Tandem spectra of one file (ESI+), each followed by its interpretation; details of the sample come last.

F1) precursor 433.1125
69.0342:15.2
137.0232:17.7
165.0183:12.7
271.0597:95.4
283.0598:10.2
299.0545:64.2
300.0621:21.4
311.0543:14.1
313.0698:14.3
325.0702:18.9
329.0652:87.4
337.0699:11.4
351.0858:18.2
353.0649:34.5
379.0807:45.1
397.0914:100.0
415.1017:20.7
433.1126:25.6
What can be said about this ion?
Ion formula C21H21O10+; adduct and structure open. Collision energy 27.5.

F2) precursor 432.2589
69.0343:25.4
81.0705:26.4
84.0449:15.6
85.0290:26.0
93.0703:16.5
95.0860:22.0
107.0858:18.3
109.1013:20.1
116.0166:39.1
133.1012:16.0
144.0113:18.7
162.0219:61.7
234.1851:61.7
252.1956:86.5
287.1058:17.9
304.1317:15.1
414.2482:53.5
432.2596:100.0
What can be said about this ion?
Precursor loses C6H12O6 to 252.1956. By mass alone: 133.1012 C10H13+, 109.1013 C8H13+, 107.0858 C8H11+, 95.0860 C7H11+, 93.0703 C7H9+, 85.0290 C4H5O2+, 84.0449 C4H6NO+, 81.0705 C6H9+. Often a marker: 84.0449 (glutamate or glutamine fragment); isomers are possible. Collision energy 27.5.

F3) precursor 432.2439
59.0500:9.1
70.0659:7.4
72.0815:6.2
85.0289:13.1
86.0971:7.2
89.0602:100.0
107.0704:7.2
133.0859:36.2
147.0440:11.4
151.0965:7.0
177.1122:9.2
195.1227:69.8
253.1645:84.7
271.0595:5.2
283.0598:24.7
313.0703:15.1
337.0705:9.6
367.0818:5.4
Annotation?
Tentative formulas, best first: C17H38NO11+ (63% of fragment height). By mass alone: 151.0965 C6H15O4+, 133.0859 C6H13O3+, 107.0704 C4H11O3+, 89.0602 C4H9O2+, 85.0289 C4H5O2+. Often a marker: 133.0859 (polyethylene glycol unit), 89.0602 (polyethylene glycol unit); isomers are possible. Collision energy 27.5.

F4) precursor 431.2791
64.9282:10.6
69.0705:24.5 C5H9+
81.0703:16.1 C6H9+
93.0704:19.6 C7H9+
95.0858:16.1 C7H11+
107.0859:13.0 C8H11+
123.1177:11.8 C9H15+
131.0865:10.2 C10H11+
165.0544:59.3 C9H9O3+
177.0916:17.6 C11H13O2+
205.0859:82.1 C12H13O3+
221.1175:34.4 C13H17O3+
223.0958:100.0
262.3002:9.4
287.1646:31.1 C18H23O3+
345.2059:17.3 C21H29O4+ loss of C5H10O
Annotation?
C26H39O5+; most likely C26H38O5 as [M+H]+. No structure assigned. Estimated probability 0.90. Collision energy 27.5.
Possible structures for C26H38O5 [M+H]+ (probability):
- 0.19 CC(C)=CCC1(C)C(=O)C(C(=O)C(C)C)=C(O)C2=C1OC(C)(C)C1CCC(C)(O)C1C2
- 0.13 C=C(C)C1CCC(C)(O)C1CC1=C(O)C(C)(CC=C(C)C)C(=O)C(C(=O)C(C)C)=C1O
- 0.04 C=C(C)C1CC(CC2=C(O)C(C)(CC=C(C)C)C(=O)C(C(=O)C(C)C)=C2O)C(C)(O)C1
- 0.03 CCC(C)C(=O)C1C(=O)C2(CC=C(C)C)CC3C(CC(C(C)(C)O)C3(C)C)(C1=O)C2=O
- 0.61 other

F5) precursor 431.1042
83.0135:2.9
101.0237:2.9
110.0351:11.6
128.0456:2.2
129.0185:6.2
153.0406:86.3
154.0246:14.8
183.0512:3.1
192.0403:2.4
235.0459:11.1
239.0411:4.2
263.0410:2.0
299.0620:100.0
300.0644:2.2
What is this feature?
Likely siloxane background ion. Estimated probability 0.95. Collision energy 27.5.

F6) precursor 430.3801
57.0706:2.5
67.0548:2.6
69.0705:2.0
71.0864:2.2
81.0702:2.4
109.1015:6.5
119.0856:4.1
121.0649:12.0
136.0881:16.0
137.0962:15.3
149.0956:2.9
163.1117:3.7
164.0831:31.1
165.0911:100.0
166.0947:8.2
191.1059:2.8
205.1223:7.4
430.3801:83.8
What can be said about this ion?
Tentative formulas, best first: C25H53NO2P+ (70% of fragment height). By mass alone: 137.0962 C9H13O+, 121.0649 C8H9O+, 109.1015 C8H13+. Collision energy 27.5.

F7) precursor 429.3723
55.0550:2.5
57.0705:5.4 C4H9+
67.0548:3.7
69.0705:6.3 C5H9+
71.0861:4.9 C5H11+
81.0702:4.5 C6H9+
83.0859:4.5 C6H11+
95.0859:5.2 C7H11+
109.1012:6.5 C8H13+
111.1168:2.3
137.0959:11.9 C9H13O+
149.0961:5.5 C10H13O+
165.0910:100.0 C10H13O2+
166.0943:7.7
190.0984:3.5
205.1225:15.1 C13H17O2+
333.0305:2.4
429.3694:9.2 precursor
What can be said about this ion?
C29H49O2+; most likely C29H48O2 as [M+H]+. No structure assigned. Likely class: Prenol lipids. Estimated probability 0.74. Collision energy 27.5.
Possible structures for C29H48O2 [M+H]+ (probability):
- 0.29 Cc1c(C)c2c(c(C)c1O)CCC(C)(C=CCC(C)CCCC(C)CCCC(C)C)O2
- 0.03 CCCCCCCCCCCCCC=CCC1(C)CCc2c(C)c(O)c(C)c(C)c2O1
- 0.03 C=C(C)C(CCC(C)CCCC(C)C)CCC1(C)CCc2c(C)c(O)c(C)c(C)c2O1
- 0.65 other

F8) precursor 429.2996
57.0706:10.3 C4H9+
69.0708:12.6 C5H9+
71.0642:5.2
81.0704:10.1 C6H9+
123.1171:3.7
165.0544:34.8 C9H9O3+
167.0695:10.2
177.0916:10.0 C11H13O2+
191.1069:5.7 C12H15O2+
207.1014:3.5
219.1015:75.7 C13H15O3+
221.1163:12.0
237.1119:100.0 C13H17O4+
238.1154:5.2
289.1796:22.3 C18H25O3+
341.2108:4.1
359.2212:4.5
361.2367:12.1
Annotation?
C27H41O4+; most likely C27H40O4 as [M+H]+. No structure assigned. Estimated probability 0.87. Collision energy 27.5.
Possible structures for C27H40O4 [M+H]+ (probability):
- 0.16 CCC(C)=CCC1(CC=C(C)C)C(=O)C(C(=O)C(C)CC)=C(O)C(CC=C(C)C)=C1O
- 0.13 CCC(C)C(=O)C1=C(O)C(CC=C(C)C)=C(OC)C(CC=C(C)C)(CC=C(C)C)C1=O
- 0.71 other

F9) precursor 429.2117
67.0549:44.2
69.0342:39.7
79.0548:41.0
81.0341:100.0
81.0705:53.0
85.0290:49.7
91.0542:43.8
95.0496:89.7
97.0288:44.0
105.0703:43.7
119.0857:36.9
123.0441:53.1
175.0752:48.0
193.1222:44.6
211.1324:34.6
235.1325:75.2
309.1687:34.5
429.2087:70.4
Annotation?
By mass alone: 123.0441 C7H7O2+, 119.0857 C9H11+, 105.0703 C8H9+, 97.0288 C5H5O2+, 95.0496 C6H7O+, 91.0542 C7H7+, 85.0290 C4H5O2+, 81.0705 C6H9+, 81.0341 C5H5O+, 79.0548 C6H7+. Often a marker: 91.0542 (benzyl or tropylium); isomers are possible. Collision energy 27.5.

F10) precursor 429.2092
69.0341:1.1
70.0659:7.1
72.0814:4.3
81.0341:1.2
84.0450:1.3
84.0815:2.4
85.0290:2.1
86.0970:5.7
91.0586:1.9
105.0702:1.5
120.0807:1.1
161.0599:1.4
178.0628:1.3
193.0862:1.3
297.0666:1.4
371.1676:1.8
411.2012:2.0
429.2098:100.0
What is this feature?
By mass alone: 120.0807 C8H10N+, 105.0702 C8H9+, 86.0970 C5H12N+, 85.0290 C4H5O2+, 84.0450 C4H6NO+, 69.0341 C4H5O+. Often a marker: 120.0807 (phenylalanine immonium), 86.0970 (leucine or isoleucine immonium), 84.0450 (glutamate or glutamine fragment); isomers are possible. Collision energy 27.5.

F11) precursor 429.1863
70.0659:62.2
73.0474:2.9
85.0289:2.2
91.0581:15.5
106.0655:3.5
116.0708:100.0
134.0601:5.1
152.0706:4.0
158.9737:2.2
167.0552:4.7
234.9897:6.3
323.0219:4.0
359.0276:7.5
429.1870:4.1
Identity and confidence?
By mass alone: 134.0601 C8H8NO+, 116.0708 C5H10NO2+. Collision energy 27.5.

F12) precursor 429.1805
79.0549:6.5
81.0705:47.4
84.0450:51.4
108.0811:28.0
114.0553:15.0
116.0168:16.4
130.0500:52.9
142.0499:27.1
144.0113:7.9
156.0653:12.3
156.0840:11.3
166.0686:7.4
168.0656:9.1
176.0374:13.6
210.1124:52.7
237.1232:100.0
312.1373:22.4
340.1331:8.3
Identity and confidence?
Tentative formulas, best first: C18H29N4O6S+ (74% of fragment height). By mass alone: 168.0656 C8H10NO3+, 142.0499 C6H8NO3+, 130.0500 C5H8NO3+, 114.0553 C5H8NO2+, 108.0811 C7H10N+, 84.0450 C4H6NO+. Often a marker: 84.0450 (glutamate or glutamine fragment); isomers are possible. Collision energy 27.5.

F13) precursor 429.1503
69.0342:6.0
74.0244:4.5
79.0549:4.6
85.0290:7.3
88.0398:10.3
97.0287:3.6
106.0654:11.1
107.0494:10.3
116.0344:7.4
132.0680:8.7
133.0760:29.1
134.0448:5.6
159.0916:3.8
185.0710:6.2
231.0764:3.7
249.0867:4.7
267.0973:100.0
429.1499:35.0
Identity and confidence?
Precursor loses C6H10O5 to 267.0973. By mass alone: 133.0760 C8H9N2+, 116.0344 C4H6NO3+, 107.0494 C7H7O+, 106.0654 C7H8N+, 88.0398 C3H6NO2+, 85.0290 C4H5O2+. Collision energy 27.5.

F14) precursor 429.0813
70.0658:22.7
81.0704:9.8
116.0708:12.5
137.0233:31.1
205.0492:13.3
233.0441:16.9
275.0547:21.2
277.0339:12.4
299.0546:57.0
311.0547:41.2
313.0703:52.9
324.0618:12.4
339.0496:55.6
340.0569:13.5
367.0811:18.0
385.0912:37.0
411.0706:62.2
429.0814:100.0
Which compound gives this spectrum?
By mass alone: 137.0233 C7H5O3+, 116.0708 C5H10NO2+, 81.0704 C6H9+. Collision energy 27.5.

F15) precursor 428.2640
55.0551:9.7 C4H7+
67.0550:27.7 C5H7+
79.0550:25.3 C6H7+
81.0705:76.1 C6H9+
91.0542:19.8 C7H7+
93.0706:23.8 C7H9+
95.0861:18.6 C7H11+
105.0701:26.9 C8H9+
107.0859:11.8 C8H11+
109.0650:24.8 C7H9O+
119.0859:17.2 C9H11+
131.0859:10.6 C10H11+
133.1019:19.8 C10H13+
145.1012:12.8 C11H13+
147.1169:15.0 C11H15+
257.1901:11.5
275.2004:100.0 C18H27O2+
293.2109:51.1 C18H29O3+
Annotation?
C22H38NO7+; most likely C22H34O7 as [M+NH4]+. No structure assigned. Estimated probability 0.85. Collision energy 27.5.

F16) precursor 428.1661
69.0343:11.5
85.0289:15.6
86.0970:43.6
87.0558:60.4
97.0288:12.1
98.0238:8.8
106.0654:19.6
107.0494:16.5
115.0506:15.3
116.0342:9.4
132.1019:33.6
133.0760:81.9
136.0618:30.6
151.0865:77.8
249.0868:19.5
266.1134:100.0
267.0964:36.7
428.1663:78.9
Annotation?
Precursor loses C6H10O5 to 266.1134. By mass alone: 151.0865 C8H11N2O+, 136.0618 C5H6N5+, 133.0760 C8H9N2+, 132.1019 C6H14NO2+, 116.0342 C4H6NO3+, 115.0506 C4H7N2O2+, 107.0494 C7H7O+, 106.0654 C7H8N+, 98.0238 C4H4NO2+, 97.0288 C5H5O2+, 87.0558 C3H7N2O+, 86.0970 C5H12N+, 85.0289 C4H5O2+. Often a marker: 136.0618 (protonated adenine), 86.0970 (leucine or isoleucine immonium); isomers are possible. Collision energy 27.5.

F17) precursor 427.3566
55.0550:10.7 C4H7+
57.0706:7.0 C4H9+
67.0549:7.1 C5H7+
69.0706:22.2 C5H9+
71.0862:5.0 C5H11+
81.0704:9.2 C6H9+
83.0861:10.1 C6H11+
95.0860:7.4 C7H11+
97.1016:6.3 C7H13+
109.1013:7.6 C8H13+
137.0960:10.7 C9H13O+
149.0962:9.3 C10H13O+
165.0910:100.0 C10H13O2+
177.0911:8.2 C11H13O2+
191.1065:7.5 C12H15O2+
203.1066:10.5 C13H15O2+
205.1221:11.8 C13H17O2+
427.3568:8.3 precursor
What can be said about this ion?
C29H47O2+; most likely C29H46O2 as [M+H]+. No structure assigned. Likely class: Prenol lipids. Estimated probability 0.84. Collision energy 27.5.
Possible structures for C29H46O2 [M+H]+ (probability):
- 0.49 CC(C)=CCCC(C)=CCCC(C)CCCC1(C)CCc2c(C)c(O)c(C)c(C)c2O1
- 0.51 other

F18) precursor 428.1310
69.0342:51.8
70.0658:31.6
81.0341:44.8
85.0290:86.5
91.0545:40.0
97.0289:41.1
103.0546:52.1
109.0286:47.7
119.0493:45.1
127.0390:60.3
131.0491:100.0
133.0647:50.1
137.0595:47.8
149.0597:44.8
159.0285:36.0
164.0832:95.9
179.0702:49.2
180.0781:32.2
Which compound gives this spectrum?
Tentative formulas, best first: C20H23NNaO8+ (82% of fragment height). By mass alone: 133.0647 C9H9O+, 131.0491 C9H7O+, 127.0390 C6H7O3+, 109.0286 C6H5O2+, 103.0546 C8H7+, 97.0289 C5H5O2+, 91.0545 C7H7+, 85.0290 C4H5O2+, 81.0341 C5H5O+. Often a marker: 91.0545 (benzyl or tropylium); isomers are possible. Collision energy 27.5.

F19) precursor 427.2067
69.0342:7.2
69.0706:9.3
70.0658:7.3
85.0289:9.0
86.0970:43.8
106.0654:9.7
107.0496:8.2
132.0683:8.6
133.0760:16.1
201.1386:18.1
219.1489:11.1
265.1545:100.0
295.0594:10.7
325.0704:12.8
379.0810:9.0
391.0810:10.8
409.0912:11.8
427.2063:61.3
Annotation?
Tentative formulas, best first: C20H31N2O8+ (54% of fragment height). Precursor loses C6H10O5 to 265.1545. By mass alone: 133.0760 C8H9N2+, 107.0496 C7H7O+, 106.0654 C7H8N+, 86.0970 C5H12N+, 85.0289 C4H5O2+. Often a marker: 86.0970 (leucine or isoleucine immonium); isomers are possible. Collision energy 27.5.

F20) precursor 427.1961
67.0549:28.5 C5H7+
79.0549:23.3 C6H7+
81.0341:48.7 C5H5O+
81.0705:29.4 C6H9+
91.0546:32.0 C7H7+
93.0704:35.1 C7H9+
95.0496:23.8 C6H7O+
95.0860:18.6 C7H11+
105.0703:21.5 C8H9+
121.0651:20.7 C8H9O+
171.1167:17.7 C13H15+
207.1379:49.8 C13H19O2+
261.1481:23.5 C16H21O3+
289.1433:47.0 C17H21O4+
307.1539:44.2 C17H23O5+
325.1647:29.3 C17H25O6+
335.1482:18.4
427.1964:100.0 precursor
Annotation?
Ion formula probably C21H31O9+. Estimated probability 0.85. Collision energy 27.5.

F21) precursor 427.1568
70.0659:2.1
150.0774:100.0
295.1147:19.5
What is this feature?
[M+H]+ of C16H22N6O8; best candidate, uncertain: CC(O)C(NC(=O)N(C)c1ncnc2c1ncn2C1OC(CO)C(O)C1O)C(=O)O. Likely class: Purine nucleosides. Estimated probability 0.68. Collision energy 27.5.
Possible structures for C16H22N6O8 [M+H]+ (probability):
- 0.68 CC(O)C(NC(=O)N(C)c1ncnc2c1ncn2C1OC(CO)C(O)C1O)C(=O)O
- 0.04 CN(C(=O)NC1OCC(O)C1O)c1ncnc2c1ncn2C1OC(CO)C(O)C1O
- 0.03 CC(O)C(NC(=O)N(C)c1ncnc2c1ncn2C1(CO)OCC(O)C1O)C(=O)O
- 0.25 other

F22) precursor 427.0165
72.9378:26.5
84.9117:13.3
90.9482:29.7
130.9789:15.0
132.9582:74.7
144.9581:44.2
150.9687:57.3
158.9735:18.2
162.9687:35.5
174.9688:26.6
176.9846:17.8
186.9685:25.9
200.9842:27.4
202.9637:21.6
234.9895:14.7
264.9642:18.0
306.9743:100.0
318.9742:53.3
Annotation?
Likely inorganic or metal-containing ion. Estimated probability 0.80. Collision energy 27.5.

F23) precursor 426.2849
55.0550:2.1
68.0501:2.1
69.0580:2.9
70.0658:9.1
81.0704:3.1
83.0734:4.0
84.0813:3.0
91.0547:6.5 C7H7+
116.0707:4.0
236.1644:6.8 C14H22NO2+
254.1748:100.0 C14H24NO3+
255.1785:3.0
300.1802:50.3 C15H26NO5+
426.2862:2.2 precursor
Best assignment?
Ion formula probably C23H40NO6+. The call may need more than this one scan. Estimated probability 0.58. Collision energy 27.5.

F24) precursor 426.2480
67.0550:44.0 C5H7+
70.0294:75.2 C3H4NO+
74.0243:33.2 C2H4NO2+
79.0548:32.2 C6H7+
81.0705:100.0 C6H9+
88.0399:37.6 C3H6NO2+
91.0547:35.6 C7H7+
93.0703:30.6 C7H9+
95.0859:32.1 C7H11+
105.0701:33.1 C8H9+
109.0650:24.9 C7H9O+
119.0857:30.8 C9H11+
133.1011:21.6 C10H13+
134.0447:38.7 C4H8NO4+
147.1169:24.9 C11H15+
275.2003:85.8 C18H27O2+
293.2107:26.7
426.2486:35.5 precursor
Annotation?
C22H36NO7+; most likely C22H35NO7 as [M+H]+. No structure assigned. Estimated probability 0.72. Collision energy 27.5.

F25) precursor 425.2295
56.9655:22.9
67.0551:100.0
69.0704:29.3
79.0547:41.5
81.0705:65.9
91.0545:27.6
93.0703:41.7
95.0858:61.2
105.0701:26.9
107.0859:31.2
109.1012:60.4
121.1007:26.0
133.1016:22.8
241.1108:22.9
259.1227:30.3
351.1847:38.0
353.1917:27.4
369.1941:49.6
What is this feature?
By mass alone: 133.1016 C10H13+, 109.1012 C8H13+, 107.0859 C8H11+, 105.0701 C8H9+, 95.0858 C7H11+, 93.0703 C7H9+, 91.0545 C7H7+, 79.0547 C6H7+, 69.0704 C5H9+. Often a marker: 91.0545 (benzyl or tropylium); isomers are possible. Collision energy 27.5.

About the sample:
Source given for the study: Passiflora edulis
Instrument: Q Exactive
Study: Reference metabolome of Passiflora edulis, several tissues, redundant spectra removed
